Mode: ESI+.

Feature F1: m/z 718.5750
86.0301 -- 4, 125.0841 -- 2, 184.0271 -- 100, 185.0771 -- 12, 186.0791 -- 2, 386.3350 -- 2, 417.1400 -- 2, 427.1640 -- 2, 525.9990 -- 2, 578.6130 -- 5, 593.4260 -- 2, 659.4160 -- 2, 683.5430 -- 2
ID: Ion formula probably C40H81NO7P+. It comes off at 32.2 min.

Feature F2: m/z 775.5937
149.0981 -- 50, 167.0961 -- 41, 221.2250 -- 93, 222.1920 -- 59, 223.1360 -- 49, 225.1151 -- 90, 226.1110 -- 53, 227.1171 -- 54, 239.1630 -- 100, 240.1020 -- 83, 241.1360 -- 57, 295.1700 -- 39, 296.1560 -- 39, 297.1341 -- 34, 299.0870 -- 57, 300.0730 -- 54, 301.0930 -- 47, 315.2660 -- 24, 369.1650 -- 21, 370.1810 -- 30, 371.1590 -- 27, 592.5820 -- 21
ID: Ion formula probably C42H84N2O8P+. This scan alone may not settle the call. It comes off at 32.2 min.

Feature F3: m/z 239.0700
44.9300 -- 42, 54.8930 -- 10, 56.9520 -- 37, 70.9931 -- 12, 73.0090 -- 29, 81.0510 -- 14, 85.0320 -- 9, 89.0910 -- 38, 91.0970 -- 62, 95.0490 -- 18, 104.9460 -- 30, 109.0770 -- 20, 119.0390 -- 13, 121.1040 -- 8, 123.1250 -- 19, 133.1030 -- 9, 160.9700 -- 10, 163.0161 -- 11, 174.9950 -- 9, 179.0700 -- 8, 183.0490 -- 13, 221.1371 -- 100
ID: Unassigned. It comes off at 32.2 min.

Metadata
Source: Homo sapiens
Instrument: Orbitrap Eclipse
Sample: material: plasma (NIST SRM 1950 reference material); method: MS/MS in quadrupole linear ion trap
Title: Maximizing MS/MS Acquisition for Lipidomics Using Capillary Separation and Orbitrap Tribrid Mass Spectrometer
Keywords: lipidomics, nanoLC, tribrid instrument
